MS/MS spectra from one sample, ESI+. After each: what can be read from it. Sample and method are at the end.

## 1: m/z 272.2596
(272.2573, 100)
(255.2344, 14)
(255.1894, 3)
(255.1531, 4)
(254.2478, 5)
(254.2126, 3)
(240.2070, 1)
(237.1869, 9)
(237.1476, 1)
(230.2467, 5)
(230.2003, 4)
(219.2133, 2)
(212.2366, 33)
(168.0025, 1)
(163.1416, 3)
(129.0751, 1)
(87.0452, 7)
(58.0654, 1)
Best ion formula, uncertain: C16H34NO2+. This scan alone may not settle the call. Eluted at 1.3 min.
Peak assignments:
- 87.0452: C4H7O2+
- 212.2366: C14H30N+ (loss of C2H4O2)
- 230.2467: C14H32NO+ (loss of C2H2O)
- 254.2478: C16H32NO+ (loss of H2O)
- 272.2573: C16H34NO2+ precursor

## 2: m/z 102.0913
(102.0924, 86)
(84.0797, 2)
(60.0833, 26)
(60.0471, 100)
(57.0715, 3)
Best ion formula, uncertain: C5H12NO+. Eluted at 1.4 min.

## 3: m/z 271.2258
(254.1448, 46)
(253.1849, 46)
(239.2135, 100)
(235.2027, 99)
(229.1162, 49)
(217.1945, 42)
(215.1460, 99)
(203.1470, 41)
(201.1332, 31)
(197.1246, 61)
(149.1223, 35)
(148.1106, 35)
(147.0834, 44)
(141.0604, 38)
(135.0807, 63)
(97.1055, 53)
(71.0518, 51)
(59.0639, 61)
Precursor loses 2 H2O to 235.2027, 3 H2O to 217.1945. Eluted at 1.4 min.

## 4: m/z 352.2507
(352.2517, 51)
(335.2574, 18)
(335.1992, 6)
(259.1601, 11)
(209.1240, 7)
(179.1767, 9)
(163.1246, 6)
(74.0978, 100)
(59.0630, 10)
Ion formula C20H34NO4+; adduct and structure open. This scan alone may not settle the call. Eluted at 1.4 min.

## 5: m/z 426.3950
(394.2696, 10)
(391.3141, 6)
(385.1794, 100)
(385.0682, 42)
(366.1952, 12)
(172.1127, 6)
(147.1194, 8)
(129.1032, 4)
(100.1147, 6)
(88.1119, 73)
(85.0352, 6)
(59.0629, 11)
By mass alone: 172.1127 C12H14N+, 88.1119 C5H14N+. Eluted at 1.4 min.

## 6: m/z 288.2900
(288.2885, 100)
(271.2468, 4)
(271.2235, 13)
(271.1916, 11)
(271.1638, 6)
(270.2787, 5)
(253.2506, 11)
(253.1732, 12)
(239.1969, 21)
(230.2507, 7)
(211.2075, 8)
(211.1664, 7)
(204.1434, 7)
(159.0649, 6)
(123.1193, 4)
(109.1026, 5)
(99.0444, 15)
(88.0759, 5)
Best ion formula, uncertain: C17H38NO2+. Eluted at 1.4 min.

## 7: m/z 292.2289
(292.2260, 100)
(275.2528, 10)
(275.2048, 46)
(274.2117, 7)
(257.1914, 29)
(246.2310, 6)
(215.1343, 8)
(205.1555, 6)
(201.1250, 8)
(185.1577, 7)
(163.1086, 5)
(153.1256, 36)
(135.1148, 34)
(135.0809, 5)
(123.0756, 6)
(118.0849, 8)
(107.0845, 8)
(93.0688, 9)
Precursor loses H2O + NH3 to 257.1914. By mass alone: 135.0809 C9H11O+. Eluted at 1.4 min.

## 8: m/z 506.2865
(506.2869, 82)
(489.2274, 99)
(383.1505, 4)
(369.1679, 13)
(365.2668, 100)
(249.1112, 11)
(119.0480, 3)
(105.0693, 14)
Best ion formula, uncertain: C24H45NO8P+. Eluted at 1.4 min.
Peak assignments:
- 105.0693: C8H9+
- 249.1112: C14H17O4+
- 365.2668: C22H37O4+
- 369.1679: C15H30O8P+
- 506.2869: C24H45NO8P+ precursor

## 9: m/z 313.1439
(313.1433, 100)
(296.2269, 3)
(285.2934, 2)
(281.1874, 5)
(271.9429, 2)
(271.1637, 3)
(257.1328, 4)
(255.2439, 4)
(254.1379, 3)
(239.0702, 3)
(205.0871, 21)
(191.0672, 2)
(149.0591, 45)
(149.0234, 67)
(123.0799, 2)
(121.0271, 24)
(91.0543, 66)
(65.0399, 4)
[M+H]+ of C19H20O4; probably Benzyl butyl phthalate, CCCCOC(=O)c1ccccc1C(=O)OCc1ccccc1 or a near isomer. Class: Benzene and substituted derivatives. Eluted at 1.4 min.
Chance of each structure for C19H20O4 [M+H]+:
- 43% Benzyl butyl phthalate, CCCCOC(=O)c1ccccc1C(=O)OCc1ccccc1
- 57% none of these
Peak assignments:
- 91.0543: C7H7+
- 149.0234: C8H5O3+
- 149.0591: C9H9O2+
- 205.0871: C12H13O3+
- 239.0702: C15H11O3+ (loss of C4H10O)
- 313.1433: C19H21O4+ precursor

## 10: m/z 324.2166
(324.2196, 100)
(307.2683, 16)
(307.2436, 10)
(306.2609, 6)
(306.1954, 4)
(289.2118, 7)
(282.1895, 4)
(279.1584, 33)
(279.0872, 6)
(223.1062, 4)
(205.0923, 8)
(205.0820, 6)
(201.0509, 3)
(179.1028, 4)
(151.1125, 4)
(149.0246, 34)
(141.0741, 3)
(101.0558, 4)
Precursor loses C2H7N to 279.1584. By mass alone: 151.1125 C10H15O+. Eluted at 1.5 min.

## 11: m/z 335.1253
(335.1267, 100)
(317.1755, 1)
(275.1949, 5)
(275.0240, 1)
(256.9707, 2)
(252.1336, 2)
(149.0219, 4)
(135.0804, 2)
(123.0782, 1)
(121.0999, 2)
Ion formula C19H20NaO4+; adduct and structure open. This ion alone may not settle the call. Eluted at 1.5 min.

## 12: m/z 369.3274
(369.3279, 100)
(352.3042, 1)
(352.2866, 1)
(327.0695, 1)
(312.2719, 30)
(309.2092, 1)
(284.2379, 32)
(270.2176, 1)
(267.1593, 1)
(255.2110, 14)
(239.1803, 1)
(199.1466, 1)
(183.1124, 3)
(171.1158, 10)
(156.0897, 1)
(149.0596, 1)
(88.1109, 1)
Likely formula C25H40N2 ([M+H]+, ion C25H41N2+). Eluted at 1.5 min.
Peak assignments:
- 171.1158: C13H15+
- 255.2110: C19H27+
- 284.2379: C20H30N+ (loss of C5H11N)
- 369.3279: C25H41N2+ precursor

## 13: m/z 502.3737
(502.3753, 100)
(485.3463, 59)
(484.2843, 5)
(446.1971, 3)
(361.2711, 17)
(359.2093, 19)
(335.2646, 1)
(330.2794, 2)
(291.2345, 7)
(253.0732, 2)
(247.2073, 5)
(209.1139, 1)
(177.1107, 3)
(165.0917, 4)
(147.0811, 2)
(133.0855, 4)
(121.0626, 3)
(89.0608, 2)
Likely formula C27H48O7 ([M+NH4]+, ion C27H52NO7+). Eluted at 1.5 min.
Chance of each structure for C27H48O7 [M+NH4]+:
- 13% CCCCCCC(C)(C)c1ccc(OCCOCCOCCOCCOCCOCCO)cc1
- 12% CCCCCCCCCc1ccc(OCCOCCOCCOCCOCCOCCO)cc1
- 75% none of these
Peak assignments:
- 165.0917: C10H13O2+
- 247.2073: C17H27O+
- 485.3463: C27H49O7+ (loss of NH3)
- 502.3753: C27H52NO7+ precursor

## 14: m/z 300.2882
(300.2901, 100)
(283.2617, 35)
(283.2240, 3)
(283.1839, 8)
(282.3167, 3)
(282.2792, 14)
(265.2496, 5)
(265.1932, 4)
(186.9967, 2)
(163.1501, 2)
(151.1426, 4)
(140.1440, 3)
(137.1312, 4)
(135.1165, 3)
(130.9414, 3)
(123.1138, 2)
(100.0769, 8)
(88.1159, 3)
Best ion formula, uncertain: C18H38NO2+. Eluted at 1.5 min.
Peak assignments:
- 135.1165: C10H15+
- 137.1312: C10H17+
- 140.1440: C9H18N+
- 282.2792: C18H36NO+ (loss of H2O)
- 283.2617: C18H35O2+ (loss of NH3)
- 300.2901: C18H38NO2+ precursor

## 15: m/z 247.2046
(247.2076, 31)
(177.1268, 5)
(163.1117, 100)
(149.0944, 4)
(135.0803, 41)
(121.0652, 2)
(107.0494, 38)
Best ion formula, uncertain: C17H27O+. Eluted at 1.5 min.
Peak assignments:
- 107.0494: C7H7O+
- 135.0803: C9H11O+
- 163.1117: C11H15O+ (loss of C6H12)
- 177.1268: C12H17O+ (loss of C5H10)
- 247.2076: C17H27O+ precursor

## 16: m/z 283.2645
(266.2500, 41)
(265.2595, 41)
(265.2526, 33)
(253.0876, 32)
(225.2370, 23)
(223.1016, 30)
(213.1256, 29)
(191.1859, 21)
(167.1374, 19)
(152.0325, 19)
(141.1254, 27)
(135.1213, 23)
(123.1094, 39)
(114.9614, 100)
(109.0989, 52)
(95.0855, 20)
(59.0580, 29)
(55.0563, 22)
Precursor loses H2O to 265.2526. By mass alone: 95.0855 C7H11+. Eluted at 1.6 min.

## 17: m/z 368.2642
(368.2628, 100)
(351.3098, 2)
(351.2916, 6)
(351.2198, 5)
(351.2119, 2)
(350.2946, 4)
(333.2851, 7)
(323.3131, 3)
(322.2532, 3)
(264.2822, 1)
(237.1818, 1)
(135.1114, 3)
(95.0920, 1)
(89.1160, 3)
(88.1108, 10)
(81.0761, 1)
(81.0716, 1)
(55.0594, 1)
By mass alone: 88.1108 C5H14N+. Eluted at 1.6 min.

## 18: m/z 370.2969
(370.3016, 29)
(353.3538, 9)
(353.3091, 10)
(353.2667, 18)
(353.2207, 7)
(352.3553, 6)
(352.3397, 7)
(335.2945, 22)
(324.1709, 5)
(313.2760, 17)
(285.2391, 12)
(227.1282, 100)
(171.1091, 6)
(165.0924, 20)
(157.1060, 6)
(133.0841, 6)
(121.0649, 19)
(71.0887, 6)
Likely formula C21H36O4 ([M+NH4]+, ion C21H40NO4+). This scan alone may not settle the call. Eluted at 1.6 min.
Chance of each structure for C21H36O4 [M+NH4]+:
- 35% CCCCCCC(C)(C)c1ccc(OCCOCCOCCO)cc1
- 65% none of these
Peak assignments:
- 121.0649: C8H9O+
- 227.1282: C12H19O4+
- 353.2667: C21H37O4+ (loss of NH3)

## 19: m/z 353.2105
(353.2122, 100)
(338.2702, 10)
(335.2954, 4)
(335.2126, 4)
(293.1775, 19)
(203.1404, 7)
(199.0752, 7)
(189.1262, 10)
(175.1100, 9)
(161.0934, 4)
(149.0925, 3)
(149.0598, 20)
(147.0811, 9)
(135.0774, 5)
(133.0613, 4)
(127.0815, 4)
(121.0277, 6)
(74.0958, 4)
Best ion formula, uncertain: C23H29O3+. This scan alone may not settle the call. Eluted at 1.6 min.

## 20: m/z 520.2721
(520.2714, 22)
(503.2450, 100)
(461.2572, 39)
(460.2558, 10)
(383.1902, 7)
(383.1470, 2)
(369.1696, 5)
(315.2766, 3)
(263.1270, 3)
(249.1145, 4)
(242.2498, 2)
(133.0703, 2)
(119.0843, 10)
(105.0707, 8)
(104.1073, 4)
Best ion formula, uncertain: C31H38NO6+. Eluted at 1.6 min.
Peak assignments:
- 105.0707: C8H9+
- 119.0843: C9H11+
- 369.1696: C22H25O5+
- 461.2572: C29H35NO4+•
- 503.2450: C31H35O6+ (loss of NH3)
- 520.2714: C31H38NO6+ precursor

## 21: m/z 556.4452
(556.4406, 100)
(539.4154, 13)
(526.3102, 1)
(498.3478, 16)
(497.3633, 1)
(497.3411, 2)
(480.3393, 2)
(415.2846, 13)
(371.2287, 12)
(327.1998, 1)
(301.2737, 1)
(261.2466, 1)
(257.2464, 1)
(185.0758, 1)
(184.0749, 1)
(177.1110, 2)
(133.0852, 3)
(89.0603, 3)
Ion formula C28H62NO9+; adduct and structure open. Eluted at 1.6 min.
Peak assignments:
- 89.0603: C4H9O2+
- 133.0852: C6H13O3+
- 177.1110: C8H17O4+
- 257.2464: C16H33O2+
- 301.2737: C18H37O3+
- 327.1998: C14H31O8+
- 371.2287: C16H35O9+
- 539.4154: C28H59O9+ (loss of NH3)
- 556.4406: C28H62NO9+ precursor

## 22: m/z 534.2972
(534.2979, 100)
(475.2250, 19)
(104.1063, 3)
Likely formula C24H50NO7P ([M+K]+, ion C24H50KNO7P+). Class: Glycerophospholipids. Eluted at 1.7 min.
Peak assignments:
- 104.1063: C5H14NO+
- 475.2250: C21H41KO7P+ (loss of C3H9N)
- 534.2979: C24H50KNO7P+ precursor

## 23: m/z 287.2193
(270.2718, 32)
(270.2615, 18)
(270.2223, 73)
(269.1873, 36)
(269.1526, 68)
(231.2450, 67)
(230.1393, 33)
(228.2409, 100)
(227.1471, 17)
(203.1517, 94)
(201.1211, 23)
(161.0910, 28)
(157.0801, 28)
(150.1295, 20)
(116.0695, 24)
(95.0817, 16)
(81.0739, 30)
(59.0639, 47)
No annotation. Eluted at 1.7 min.

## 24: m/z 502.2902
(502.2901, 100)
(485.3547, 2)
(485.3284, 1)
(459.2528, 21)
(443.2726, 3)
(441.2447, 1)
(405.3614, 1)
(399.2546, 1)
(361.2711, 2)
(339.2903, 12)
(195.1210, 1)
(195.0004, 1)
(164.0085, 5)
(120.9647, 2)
Best ion formula, uncertain: C23H46NNaO7P+. This scan alone may not settle the call. Eluted at 1.7 min.

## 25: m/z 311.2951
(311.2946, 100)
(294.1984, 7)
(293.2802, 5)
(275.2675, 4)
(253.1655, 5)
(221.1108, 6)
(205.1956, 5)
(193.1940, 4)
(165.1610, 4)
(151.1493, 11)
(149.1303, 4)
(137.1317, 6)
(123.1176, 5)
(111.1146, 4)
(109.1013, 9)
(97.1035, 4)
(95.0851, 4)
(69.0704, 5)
Ion formula C20H39O2+; adduct and structure open. Eluted at 1.7 min.

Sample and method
Organism or sample type: Mus musculus
Run details: strain: C57BL/6; treatment: high-fat diet; material: dorsal root ganglia; time: 16 weeks of age
Dataset: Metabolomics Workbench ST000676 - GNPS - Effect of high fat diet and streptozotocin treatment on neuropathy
